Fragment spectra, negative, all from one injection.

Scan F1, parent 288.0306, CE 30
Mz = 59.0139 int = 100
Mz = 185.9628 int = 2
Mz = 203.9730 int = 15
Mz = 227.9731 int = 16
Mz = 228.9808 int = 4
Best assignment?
Formula candidates: C7H15NO7PS- (score 0.19, explains 91%). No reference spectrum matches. The spectrum may be mixed. RT = 25.3 min

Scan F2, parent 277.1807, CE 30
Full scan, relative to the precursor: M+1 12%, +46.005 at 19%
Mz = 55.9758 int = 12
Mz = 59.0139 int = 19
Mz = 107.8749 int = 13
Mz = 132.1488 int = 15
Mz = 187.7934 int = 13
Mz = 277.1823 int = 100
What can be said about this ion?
Ion formula probably C17H25O3-. RT = 25.3 min

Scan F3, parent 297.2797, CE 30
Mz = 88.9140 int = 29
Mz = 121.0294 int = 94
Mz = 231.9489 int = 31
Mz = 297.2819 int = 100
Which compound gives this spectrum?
The ion is C19H37O2-. The spectrum may be mixed. RT = 25.4 min

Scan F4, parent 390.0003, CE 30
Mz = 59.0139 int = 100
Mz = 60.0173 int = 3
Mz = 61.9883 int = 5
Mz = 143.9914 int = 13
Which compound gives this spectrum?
Reads as salt cluster ion (C8H12NO11Na4-). Estimated probability 0.97. The spectrum may be mixed. RT = 25.4 min

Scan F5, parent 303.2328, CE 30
Mz = 59.0138 int = 63 ann = C2H3O2-
Mz = 107.8847 int = 29
Mz = 134.1782 int = 32
Mz = 303.2337 int = 100 ann = C20H31O2- (precursor)
What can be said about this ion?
Ion C20H31O2-, likely [M-H]- of C20H32O2; structure open. Estimated probability 0.71. The spectrum may be mixed. RT = 25.4 min

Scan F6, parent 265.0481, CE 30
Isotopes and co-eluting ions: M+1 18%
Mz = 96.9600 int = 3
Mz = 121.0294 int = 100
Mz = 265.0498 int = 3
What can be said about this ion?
Formula candidates: C9H14O7P- (score 0.72, explains 63%). If right, neutral C9H15O7P, [M-H]-. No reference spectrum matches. RT = 25.4 min

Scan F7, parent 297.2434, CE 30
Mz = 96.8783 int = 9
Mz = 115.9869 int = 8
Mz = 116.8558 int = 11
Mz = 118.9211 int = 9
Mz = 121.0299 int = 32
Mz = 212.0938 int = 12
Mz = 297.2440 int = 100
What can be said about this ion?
Ion formula probably C18H33O3-. The spectrum may be mixed. RT = 25.4 min

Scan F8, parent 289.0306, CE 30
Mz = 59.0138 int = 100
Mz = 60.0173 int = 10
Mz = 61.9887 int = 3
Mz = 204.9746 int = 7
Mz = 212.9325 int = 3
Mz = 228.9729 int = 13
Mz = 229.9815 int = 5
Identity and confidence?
Formula candidates: C9H9N2O9- (score 0.38, explains 56%). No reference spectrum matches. The spectrum may be mixed. RT = 25.4 min

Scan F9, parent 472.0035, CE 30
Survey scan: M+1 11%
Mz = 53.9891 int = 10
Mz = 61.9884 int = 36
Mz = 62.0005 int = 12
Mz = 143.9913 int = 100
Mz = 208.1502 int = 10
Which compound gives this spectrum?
Reads as salt cluster ion (C10H15NO13Na5-). This scan alone may not settle the call. Estimated probability 0.69. RT = 25.4 min

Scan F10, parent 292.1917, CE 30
Mz = 59.0139 int = 81 ann = C2H3O2-
Mz = 61.9884 int = 100
Mz = 193.1602 int = 65 ann = C13H21O- (loss of C4H5NO2)
Mz = 248.2029 int = 96 ann = C16H26NO- (loss of CO2)
What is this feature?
Ion formula probably C17H26NO3-. This ion alone may not settle the call. Estimated probability 0.89. The spectrum may be mixed. RT = 25.4 min

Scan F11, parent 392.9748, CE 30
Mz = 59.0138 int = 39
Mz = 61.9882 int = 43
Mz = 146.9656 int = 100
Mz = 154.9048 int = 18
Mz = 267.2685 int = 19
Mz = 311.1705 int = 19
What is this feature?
Reads as salt cluster ion (C6H9N2O12Na4-). Estimated probability 0.94. The spectrum may be mixed. RT = 25.4 min

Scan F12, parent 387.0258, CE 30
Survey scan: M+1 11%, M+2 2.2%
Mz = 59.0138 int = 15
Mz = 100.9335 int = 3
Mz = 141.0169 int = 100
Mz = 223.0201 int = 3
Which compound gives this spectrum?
Reads as salt cluster ion (C10H15O10Na4-). Estimated probability 0.86. RT = 25.4 min

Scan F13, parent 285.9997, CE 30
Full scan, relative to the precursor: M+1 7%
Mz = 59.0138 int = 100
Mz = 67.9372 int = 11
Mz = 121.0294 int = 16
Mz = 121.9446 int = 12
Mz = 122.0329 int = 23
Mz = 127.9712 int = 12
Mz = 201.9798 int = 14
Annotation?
Formula candidates: C7H10Cl2N3O5- (score 0.16, explains 79%); C6H10ClN3O6P- (score 0.12, explains 79%). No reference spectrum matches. RT = 25.4 min

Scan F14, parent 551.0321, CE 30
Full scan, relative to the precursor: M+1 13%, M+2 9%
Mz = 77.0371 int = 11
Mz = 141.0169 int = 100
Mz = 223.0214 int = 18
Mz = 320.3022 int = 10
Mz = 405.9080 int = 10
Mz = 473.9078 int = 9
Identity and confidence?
Reads as salt cluster ion (C14H21O14Na6-). This scan alone may not settle the call. Estimated probability 0.74. RT = 25.4 min

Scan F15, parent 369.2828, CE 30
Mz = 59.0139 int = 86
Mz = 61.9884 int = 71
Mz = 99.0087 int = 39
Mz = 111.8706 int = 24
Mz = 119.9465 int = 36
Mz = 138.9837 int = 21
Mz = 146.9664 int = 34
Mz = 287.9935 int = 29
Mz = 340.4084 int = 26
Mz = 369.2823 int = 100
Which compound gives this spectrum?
No confident formula. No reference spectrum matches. The spectrum may be mixed. RT = 25.4 min

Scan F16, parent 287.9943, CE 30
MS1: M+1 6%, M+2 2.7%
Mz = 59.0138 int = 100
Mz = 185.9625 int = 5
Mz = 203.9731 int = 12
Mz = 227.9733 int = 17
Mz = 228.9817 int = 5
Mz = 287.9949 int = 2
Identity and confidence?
Precursor loses C2H4O2 to 227.9733. Formula candidates: C8H8N3O5P2- (score 0.58, explains 96%); C6H11NO8PS- (score 0.30, explains 96%). If right, neutral C8H9N3O5P2, [M-H]-. Assuming C8H8N3O5P2-: peaks explained: 227.9733 C6H4N3O3P2-, 203.9731 C4H4N3O3P2-, 59.0138 C2H3O2-. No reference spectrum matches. RT = 25.4 min

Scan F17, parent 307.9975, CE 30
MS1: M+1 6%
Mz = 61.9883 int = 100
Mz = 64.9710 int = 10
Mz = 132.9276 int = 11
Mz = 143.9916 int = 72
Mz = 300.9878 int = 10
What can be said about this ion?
Reads as salt cluster ion (C6H9NO9Na3-). This scan alone may not settle the call. Estimated probability 0.95. RT = 25.4 min

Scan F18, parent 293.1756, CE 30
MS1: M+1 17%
Mz = 59.0138 int = 10 ann = C2H3O2-
Mz = 61.9883 int = 26
Mz = 63.9926 int = 2
Mz = 99.0083 int = 2
Mz = 129.0557 int = 8 ann = C6H9O3- (loss of C11H16O)
Mz = 136.0896 int = 3
Mz = 148.9525 int = 4
Mz = 166.0623 int = 13
Mz = 167.9393 int = 2
Mz = 192.1154 int = 14 ann = C12H16O2-•
Mz = 193.1597 int = 100 ann = C13H21O- (loss of C4H4O3)
Mz = 194.1625 int = 5
Mz = 208.0727 int = 23
Mz = 211.0592 int = 3
Mz = 211.9295 int = 6
Mz = 212.0929 int = 3
Mz = 220.1474 int = 4
Mz = 221.1543 int = 12 ann = C14H21O2- (loss of C3H4O2)
Mz = 236.1057 int = 14 ann = C13H16O4-•
Mz = 249.1844 int = 51
Mz = 293.1766 int = 65 ann = C17H25O4- (precursor)
What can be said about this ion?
The ion is C17H25O4-. This scan alone may not settle the call. Estimated probability 0.97. RT = 25.4 min

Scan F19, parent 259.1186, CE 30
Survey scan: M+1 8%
Mz = 50.0077 int = 24
Mz = 69.9910 int = 22
Mz = 121.0296 int = 100 ann = C7H5O2- (loss of C5H14O4)
Mz = 259.1186 int = 64 ann = C12H19O6- (precursor)
Annotation?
The ion is C12H19O6-. This scan alone may not settle the call. Estimated probability 0.95. RT = 25.4 min

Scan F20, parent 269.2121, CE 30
Mz = 59.0140 int = 26 ann = C2H3O2-
Mz = 235.0481 int = 18
Mz = 269.2126 int = 100 ann = C16H29O3- (precursor)
Which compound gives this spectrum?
Ion formula probably C16H29O3-. This scan alone may not settle the call. Estimated probability 0.77. The spectrum may be mixed. RT = 25.4 min

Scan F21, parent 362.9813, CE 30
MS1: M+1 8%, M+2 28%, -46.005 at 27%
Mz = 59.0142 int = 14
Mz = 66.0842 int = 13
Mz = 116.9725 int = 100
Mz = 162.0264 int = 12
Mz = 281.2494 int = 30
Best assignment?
Reads as salt cluster ion (C8H12O8ClNa4-). Estimated probability 0.89. RT = 25.4 min

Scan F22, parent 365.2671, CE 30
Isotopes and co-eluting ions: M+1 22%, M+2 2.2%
Mz = 59.0138 int = 9 ann = C2H3O2-
Mz = 61.9882 int = 4
Mz = 118.9693 int = 12
Mz = 119.9468 int = 15
Mz = 143.9913 int = 3
Mz = 283.2642 int = 100 ann = C18H35O2- (loss of C2H3NaO2)
Mz = 306.9688 int = 4
Mz = 365.2674 int = 16 ann = C20H38NaO4- (precursor)
Identity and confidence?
Ion formula probably C20H38NaO4-. This ion alone may not settle the call. Estimated probability 0.78. RT = 25.4 min

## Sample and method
Sample origin: Caenorhabditis elegans
Instrument: Thermo Orbitrap ID-X Tribrid
Study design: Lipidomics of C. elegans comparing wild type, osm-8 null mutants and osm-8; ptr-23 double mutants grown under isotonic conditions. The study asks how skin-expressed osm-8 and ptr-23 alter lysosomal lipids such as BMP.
Time: day 1 adult
Genotype: osm-8(dr170) mutant
Medium: NGM plates with OP50, 51 mM NaCl
Material: whole worms (day 1 adults)
Method: negative mode lipidomics, C18
Data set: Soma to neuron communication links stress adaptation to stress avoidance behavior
